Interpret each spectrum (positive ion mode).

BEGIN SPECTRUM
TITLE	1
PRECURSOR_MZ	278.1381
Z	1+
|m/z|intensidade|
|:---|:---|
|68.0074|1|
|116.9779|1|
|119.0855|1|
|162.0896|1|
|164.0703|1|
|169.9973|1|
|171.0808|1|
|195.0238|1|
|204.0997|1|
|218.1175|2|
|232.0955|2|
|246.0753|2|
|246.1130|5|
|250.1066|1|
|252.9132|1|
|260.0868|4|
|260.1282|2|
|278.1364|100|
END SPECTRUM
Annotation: Ion formula probably C15H20NO4+. RT 1.4 min.

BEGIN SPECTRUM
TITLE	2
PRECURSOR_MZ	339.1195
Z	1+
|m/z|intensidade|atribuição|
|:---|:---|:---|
|62.0816|2||
|109.0469|2||
|168.0638|3||
|250.1056|4|C13H16NO4+ (loss of C2H3NO3)|
|250.9848|2||
|261.0848|4||
|263.1372|3||
|264.9145|2||
|275.0997|7|C11H17NO7+•|
|277.1153|4||
|278.0995|3||
|279.0978|8||
|279.1331|7||
|289.1182|7||
|293.1111|18|C14H17N2O5+ (loss of CH2O2)|
|293.1479|4||
|294.0952|7|C14H16NO6+ (loss of CH3NO)|
|303.0956|5|C15H15N2O5+ (loss of 2 H2O)|
|303.1315|4||
|307.0912|8|C14H15N2O6+ (loss of CH4O)|
|307.1278|15||
|311.1210|4||
|312.9869|2||
|321.1072|26|C15H17N2O6+ (loss of H2O)|
|321.1443|20||
|322.0896|7|C15H16NO7+ (loss of NH3)|
|322.1280|4||
|339.1176|100|C15H19N2O7+ (precursor)|
END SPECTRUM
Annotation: Ion formula probably C15H19N2O7+. A better scan would help confirm this. Estimated probability 0.80. RT 1.3 min.

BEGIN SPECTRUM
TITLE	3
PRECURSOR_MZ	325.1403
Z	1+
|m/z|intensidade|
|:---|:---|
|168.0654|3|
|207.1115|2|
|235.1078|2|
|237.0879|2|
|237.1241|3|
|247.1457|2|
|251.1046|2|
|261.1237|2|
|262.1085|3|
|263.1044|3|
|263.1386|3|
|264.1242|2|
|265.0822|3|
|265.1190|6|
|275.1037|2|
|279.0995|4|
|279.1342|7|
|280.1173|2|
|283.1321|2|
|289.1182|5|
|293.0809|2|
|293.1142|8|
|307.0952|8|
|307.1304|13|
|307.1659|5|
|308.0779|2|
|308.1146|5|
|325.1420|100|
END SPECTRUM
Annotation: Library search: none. No formula scored well. Mass differences fit H2O to 307.1304, CH4O to 293.1142, CH2O2 to 279.1342, C2H4O2 to 265.1190. By mass alone: 168.0654 C8H10NO3+. RT 1.1 min.

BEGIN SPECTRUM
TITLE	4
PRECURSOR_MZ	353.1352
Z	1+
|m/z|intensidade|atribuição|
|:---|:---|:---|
|232.0949|3||
|262.1054|4|C14H16NO4+ (loss of C2H5NO3)|
|263.1012|3|C13H15N2O4+ (loss of C3H6O3)|
|265.1172|3|C13H17N2O4+ (loss of C3H4O3)|
|275.0992|3|C11H17NO7+•|
|279.0956|5|C13H15N2O5+ (loss of C3H6O2)|
|289.1147|4|C12H19NO7+•|
|292.1132|3||
|293.0751|3|C13H13N2O6+ (loss of C3H8O)|
|293.1112|7|C14H17N2O5+ (loss of C2H4O2)|
|293.1487|3||
|303.0955|5|C15H15N2O5+ (loss of CH6O2)|
|307.0915|6|C14H15N2O6+ (loss of C2H6O)|
|307.1269|14|C15H19N2O5+ (loss of CH2O2)|
|308.1108|4|C15H18NO6+ (loss of CH3NO)|
|309.1074|5|C14H17N2O6+ (loss of C2H4O)|
|309.1418|3||
|317.1118|4|C16H17N2O5+ (loss of 2 H2O)|
|318.0970|3|C16H16NO6+ (loss of H2O + NH3)|
|318.1312|3||
|321.1065|13|C15H17N2O6+ (loss of CH4O)|
|321.1428|9||
|335.0844|9||
|335.1225|28|C16H19N2O6+ (loss of H2O)|
|335.1595|8||
|336.1058|6|C16H18NO7+ (loss of NH3)|
|336.1424|3||
|353.1335|100|C16H21N2O7+ (precursor)|
END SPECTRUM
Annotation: Ion formula probably C16H21N2O7+. A better scan would help confirm this. Estimated probability 0.64. RT 1.3 min.

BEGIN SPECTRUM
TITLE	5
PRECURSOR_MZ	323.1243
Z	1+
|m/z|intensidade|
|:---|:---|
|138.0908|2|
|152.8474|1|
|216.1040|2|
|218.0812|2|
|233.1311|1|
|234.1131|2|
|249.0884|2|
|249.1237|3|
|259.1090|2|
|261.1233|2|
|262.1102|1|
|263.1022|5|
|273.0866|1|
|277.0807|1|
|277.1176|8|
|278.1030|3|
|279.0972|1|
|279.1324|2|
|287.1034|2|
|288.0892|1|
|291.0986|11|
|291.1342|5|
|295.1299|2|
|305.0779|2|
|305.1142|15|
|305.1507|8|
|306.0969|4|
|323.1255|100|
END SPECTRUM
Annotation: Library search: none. No formula scored well. Mass differences fit H2O to 305.1142, CH4O to 291.0986, CH2O2 to 277.1176, C2H4O2 to 263.1022. By mass alone: 138.0908 C8H12NO+. RT 1.2 min.

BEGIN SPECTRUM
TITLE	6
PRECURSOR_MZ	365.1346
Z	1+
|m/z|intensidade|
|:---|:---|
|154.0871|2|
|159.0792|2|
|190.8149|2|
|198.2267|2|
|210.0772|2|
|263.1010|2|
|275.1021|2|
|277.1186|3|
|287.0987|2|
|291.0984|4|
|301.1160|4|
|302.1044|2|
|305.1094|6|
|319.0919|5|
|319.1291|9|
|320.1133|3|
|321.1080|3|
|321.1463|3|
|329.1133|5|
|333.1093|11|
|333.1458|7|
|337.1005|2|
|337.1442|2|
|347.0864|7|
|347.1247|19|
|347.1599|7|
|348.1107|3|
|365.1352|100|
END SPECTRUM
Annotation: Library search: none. Candidate ion formulas, none certain: C20H22NaO5+, score 0.13. Mass differences fit 2 H2O to 329.1133, CH3NO to 320.1133, CH2O2 to 319.1291, C2H6O to 319.0919. RT 1.4 min.

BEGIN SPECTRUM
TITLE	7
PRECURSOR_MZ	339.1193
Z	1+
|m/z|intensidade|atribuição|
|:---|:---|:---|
|217.1175|4||
|232.0974|4||
|234.1100|4||
|247.0700|3|C12H11N2O4+ (loss of C3H8O3)|
|261.1219|4|C14H17N2O3+ (loss of CH2O4)|
|265.0795|3||
|265.1162|5|C13H17N2O4+ (loss of C2H2O3)|
|275.1015|6|C14H15N2O4+ (loss of CH2O2 + H2O)|
|277.1159|4||
|278.1001|4||
|279.0977|9|C13H15N2O5+ (loss of C2H4O2)|
|279.1329|9||
|289.1161|4||
|293.1110|16|C14H17N2O5+ (loss of CH2O2)|
|293.1489|8||
|294.0955|7|C14H16NO6+ (loss of CH3NO)|
|294.1315|4||
|295.1271|5|C14H19N2O5+ (loss of CO2)|
|303.0961|4|C15H15N2O5+ (loss of 2 H2O)|
|307.0918|11|C14H15N2O6+ (loss of CH4O)|
|307.1283|15||
|321.0718|3||
|321.1069|29|C15H17N2O6+ (loss of H2O)|
|321.1433|26||
|321.1760|3||
|322.0891|4||
|322.1267|6||
|339.1177|100|C15H19N2O7+ (precursor)|
END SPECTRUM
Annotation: Ion formula probably C15H19N2O7+. A better scan would help confirm this. Estimated probability 0.77. RT 1.3 min.

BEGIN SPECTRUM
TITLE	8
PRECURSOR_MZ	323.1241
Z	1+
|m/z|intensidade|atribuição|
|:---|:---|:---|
|64.8998|1||
|160.8336|1||
|179.0804|2|C9H11N2O2+ (loss of C6H8O4)|
|216.1010|1|C13H14NO2+ (loss of C2H5NO4)|
|232.0938|1||
|234.1118|2|C13H16NO3+ (loss of C2H3NO3)|
|245.2171|1||
|246.0761|2|C13H12NO4+ (loss of C2H7NO2)|
|249.1226|1|C13H17N2O3+ (loss of C2H2O3)|
|259.1057|2|C14H15N2O3+ (loss of CH2O2 + H2O)|
|261.1220|2|C14H17N2O3+ (loss of CH2O3)|
|262.1056|2|C14H16NO4+ (loss of CH3NO2)|
|263.1033|6||
|273.0876|1||
|277.1176|8|C14H17N2O4+ (loss of CH2O2)|
|278.1022|3|C14H16NO5+ (loss of CH3NO)|
|279.1326|2|C14H19N2O4+ (loss of CO2)|
|284.0378|1||
|287.1024|2|C15H15N2O4+ (loss of 2 H2O)|
|291.0970|14|C14H15N2O5+ (loss of CH4O)|
|291.1326|4||
|295.0922|2|C13H15N2O6+ (loss of C2H4)|
|295.1283|3|C14H19N2O5+ (loss of CO)|
|305.1125|15|C15H17N2O5+ (loss of H2O)|
|305.1492|6||
|306.0955|4|C15H16NO6+ (loss of NH3)|
|309.1080|2|C14H17N2O6+ (loss of CH2)|
|323.1239|100|C15H19N2O6+ (precursor)|
END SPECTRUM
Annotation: Ion formula probably C15H19N2O6+. Estimated probability 0.53. RT 1.2 min.

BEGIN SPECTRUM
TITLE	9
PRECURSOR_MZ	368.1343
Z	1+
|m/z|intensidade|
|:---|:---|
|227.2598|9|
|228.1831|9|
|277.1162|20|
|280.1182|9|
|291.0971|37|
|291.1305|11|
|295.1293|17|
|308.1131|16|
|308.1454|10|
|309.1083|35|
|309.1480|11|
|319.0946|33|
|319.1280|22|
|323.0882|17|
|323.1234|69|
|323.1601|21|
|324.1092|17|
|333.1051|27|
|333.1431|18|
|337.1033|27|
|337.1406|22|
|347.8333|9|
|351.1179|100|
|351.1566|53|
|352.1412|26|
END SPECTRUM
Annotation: Reads as metal adduct ion. Estimated probability 0.70. RT 1.4 min.

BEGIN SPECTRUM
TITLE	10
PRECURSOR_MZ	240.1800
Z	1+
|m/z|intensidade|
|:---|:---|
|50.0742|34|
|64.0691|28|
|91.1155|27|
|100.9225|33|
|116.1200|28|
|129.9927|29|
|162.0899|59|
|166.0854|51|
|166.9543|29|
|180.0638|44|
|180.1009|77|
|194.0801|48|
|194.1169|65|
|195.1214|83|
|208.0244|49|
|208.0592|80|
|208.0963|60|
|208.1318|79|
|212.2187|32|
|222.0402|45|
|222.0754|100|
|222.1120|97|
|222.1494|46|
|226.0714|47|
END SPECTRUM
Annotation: Ion formula probably C10H26NO5+. A better scan would help confirm this. RT 1.2 min.

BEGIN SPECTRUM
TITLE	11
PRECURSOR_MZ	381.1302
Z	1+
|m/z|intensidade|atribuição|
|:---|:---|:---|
|210.8709|4||
|246.0757|5||
|263.1045|4||
|296.3689|5||
|303.0970|11|C18H16NaO3+ (loss of C2H6O3)|
|307.0929|7|C17H16NaO4+ (loss of C3H6O2)|
|307.1306|7||
|307.7315|4||
|317.1130|10|C19H18NaO3+ (loss of CH2O2 + H2O)|
|318.0992|7||
|319.1289|6|C19H20NaO3+ (loss of CH2O3)|
|321.1074|15|C18H18NaO4+ (loss of C2H4O2)|
|322.3531|4||
|331.0925|4||
|331.1278|6||
|335.1227|26||
|336.1099|4||
|337.1413|5||
|345.1084|10||
|345.1420|4||
|346.0916|6||
|349.1036|21|C19H18NaO5+ (loss of CH4O)|
|349.1410|15||
|363.0808|7||
|363.1198|39|C20H20NaO5+ (loss of H2O)|
|363.1576|21||
|364.1053|4||
|381.1281|100|C20H22NaO6+ (precursor)|
END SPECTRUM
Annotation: Ion formula probably C20H22NaO6+. A better scan would help confirm this. Estimated probability 0.69. RT 1.1 min.

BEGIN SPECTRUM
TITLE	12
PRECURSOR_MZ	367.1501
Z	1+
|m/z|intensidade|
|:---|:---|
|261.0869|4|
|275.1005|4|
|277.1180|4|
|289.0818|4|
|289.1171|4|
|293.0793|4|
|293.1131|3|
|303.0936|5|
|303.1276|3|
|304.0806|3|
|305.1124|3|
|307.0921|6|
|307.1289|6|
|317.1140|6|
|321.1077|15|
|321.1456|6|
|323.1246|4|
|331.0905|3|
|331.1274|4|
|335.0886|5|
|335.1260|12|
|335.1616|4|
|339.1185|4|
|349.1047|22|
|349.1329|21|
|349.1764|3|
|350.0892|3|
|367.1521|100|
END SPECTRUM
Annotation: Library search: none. No formula scored well. Mass differences fit C2H4 to 339.1185, 2 H2O to 331.1274, C2H6O to 321.1077, C2H4O2 to 307.1289. RT 1.2 min.

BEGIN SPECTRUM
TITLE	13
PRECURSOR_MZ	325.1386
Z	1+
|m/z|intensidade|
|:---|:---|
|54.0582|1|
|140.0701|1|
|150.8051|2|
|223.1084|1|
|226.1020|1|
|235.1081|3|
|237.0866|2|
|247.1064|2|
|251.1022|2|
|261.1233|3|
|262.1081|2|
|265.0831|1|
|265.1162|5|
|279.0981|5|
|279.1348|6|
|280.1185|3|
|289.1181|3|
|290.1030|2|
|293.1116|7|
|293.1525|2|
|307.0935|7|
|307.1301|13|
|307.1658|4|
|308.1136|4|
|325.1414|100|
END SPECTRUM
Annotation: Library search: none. No formula scored well. Mass differences fit CH4O to 293.1116, 2 H2O to 289.1181, C2H4O2 to 265.1162, CH2O2 + H2O to 261.1233. By mass alone: 140.0701 C7H10NO2+. RT 1.4 min.

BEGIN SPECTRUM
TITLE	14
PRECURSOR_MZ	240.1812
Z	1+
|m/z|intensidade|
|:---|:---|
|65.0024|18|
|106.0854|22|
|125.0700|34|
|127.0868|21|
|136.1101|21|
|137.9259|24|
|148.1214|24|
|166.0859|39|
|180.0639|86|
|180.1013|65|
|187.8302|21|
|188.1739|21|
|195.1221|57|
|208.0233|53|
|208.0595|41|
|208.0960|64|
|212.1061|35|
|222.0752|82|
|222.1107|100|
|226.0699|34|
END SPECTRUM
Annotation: Ion formula probably C10H26NO5+. A better scan would help confirm this. RT 1.2 min.

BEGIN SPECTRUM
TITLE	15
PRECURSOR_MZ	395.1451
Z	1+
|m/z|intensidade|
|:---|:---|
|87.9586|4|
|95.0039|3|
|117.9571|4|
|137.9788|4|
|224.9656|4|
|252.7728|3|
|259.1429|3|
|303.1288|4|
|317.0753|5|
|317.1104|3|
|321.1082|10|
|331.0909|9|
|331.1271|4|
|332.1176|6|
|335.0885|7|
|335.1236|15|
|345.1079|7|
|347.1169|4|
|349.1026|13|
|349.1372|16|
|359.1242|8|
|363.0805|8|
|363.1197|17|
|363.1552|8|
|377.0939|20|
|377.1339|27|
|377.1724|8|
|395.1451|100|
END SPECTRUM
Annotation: Ion formula probably C21H24NaO6+. RT 1.2 min.

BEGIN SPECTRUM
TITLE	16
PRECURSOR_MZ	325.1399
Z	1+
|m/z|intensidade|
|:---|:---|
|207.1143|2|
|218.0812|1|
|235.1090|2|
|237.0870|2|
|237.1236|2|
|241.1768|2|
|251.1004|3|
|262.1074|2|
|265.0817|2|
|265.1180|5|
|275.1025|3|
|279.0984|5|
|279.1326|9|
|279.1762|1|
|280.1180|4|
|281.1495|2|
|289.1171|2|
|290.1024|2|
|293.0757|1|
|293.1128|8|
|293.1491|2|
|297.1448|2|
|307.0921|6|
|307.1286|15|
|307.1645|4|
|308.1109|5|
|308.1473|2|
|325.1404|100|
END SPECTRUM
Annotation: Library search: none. Candidate ion formulas, none certain: C15H21N2O6+, score 0.64. If right, neutral C15H20N2O6, [M+H]+. Under C15H21N2O6+: assigned ions: 308.1109 C15H18NO6+, 307.1286 C15H19N2O5+, 293.1128 C14H17N2O5+, 290.1024 C15H16NO5+, 289.1171 C15H17N2O4+, 281.1495 C14H21N2O4+, 280.1180 C14H18NO5+, 279.1326 C14H19N2O4+, 275.1025 C14H15N2O4+, 265.1180 C13H17N2O4+, 265.0817 C12H13N2O5+, 262.1074 C14H16NO4+, 237.0870 C11H13N2O4+, 218.0812 C12H12NO3+. Mass differences fit H2O to 307.1286, CH4O to 293.1128, C2H6O to 279.0984, C2H4O2 to 265.1180. RT 1.3 min.

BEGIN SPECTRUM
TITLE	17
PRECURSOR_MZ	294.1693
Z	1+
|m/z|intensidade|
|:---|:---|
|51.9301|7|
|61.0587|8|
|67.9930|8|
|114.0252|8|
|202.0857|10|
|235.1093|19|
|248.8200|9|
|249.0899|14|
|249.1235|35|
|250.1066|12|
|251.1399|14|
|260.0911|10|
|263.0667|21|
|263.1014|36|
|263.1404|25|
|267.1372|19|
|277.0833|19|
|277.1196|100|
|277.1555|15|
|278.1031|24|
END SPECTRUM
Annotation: Reads as metal adduct ion. Estimated probability 0.71. RT 1.2 min.

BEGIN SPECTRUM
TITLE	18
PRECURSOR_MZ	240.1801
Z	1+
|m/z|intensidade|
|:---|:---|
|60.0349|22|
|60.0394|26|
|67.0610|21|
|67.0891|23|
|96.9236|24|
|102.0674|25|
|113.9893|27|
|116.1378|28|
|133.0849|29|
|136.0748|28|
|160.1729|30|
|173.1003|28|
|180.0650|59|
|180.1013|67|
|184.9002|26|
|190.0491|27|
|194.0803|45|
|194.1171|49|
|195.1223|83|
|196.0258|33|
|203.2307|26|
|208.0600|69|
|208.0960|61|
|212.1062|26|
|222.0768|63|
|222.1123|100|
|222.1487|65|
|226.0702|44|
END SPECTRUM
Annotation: Ion formula probably C10H26NO5+. A better scan would help confirm this. RT 1.3 min.

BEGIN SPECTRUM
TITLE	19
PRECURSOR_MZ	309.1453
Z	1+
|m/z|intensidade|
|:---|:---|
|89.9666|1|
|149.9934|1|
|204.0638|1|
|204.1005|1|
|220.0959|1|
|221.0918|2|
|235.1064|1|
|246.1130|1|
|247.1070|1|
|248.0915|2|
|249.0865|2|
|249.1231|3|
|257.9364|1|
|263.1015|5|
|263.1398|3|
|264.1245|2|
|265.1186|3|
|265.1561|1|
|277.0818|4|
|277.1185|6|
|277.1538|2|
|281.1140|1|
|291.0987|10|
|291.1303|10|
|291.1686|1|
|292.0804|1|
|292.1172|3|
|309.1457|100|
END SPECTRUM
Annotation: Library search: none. No formula scored well. Mass differences fit NH3 to 292.1172, CH4O to 277.1185, CH2O2 to 263.1398, C2H4O2 to 249.1231. RT 1.3 min.

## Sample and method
Source given for the study: environmental samples
Acquired on: Q Exactive
Study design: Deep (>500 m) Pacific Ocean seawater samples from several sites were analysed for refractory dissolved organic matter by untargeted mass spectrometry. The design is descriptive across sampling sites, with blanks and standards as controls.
Setting: Station M, Pacific, deep water (>500 m)
Material: deep seawater dissolved organic matter
Data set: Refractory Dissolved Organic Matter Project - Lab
Keywords: dissolved organic matter
Accession: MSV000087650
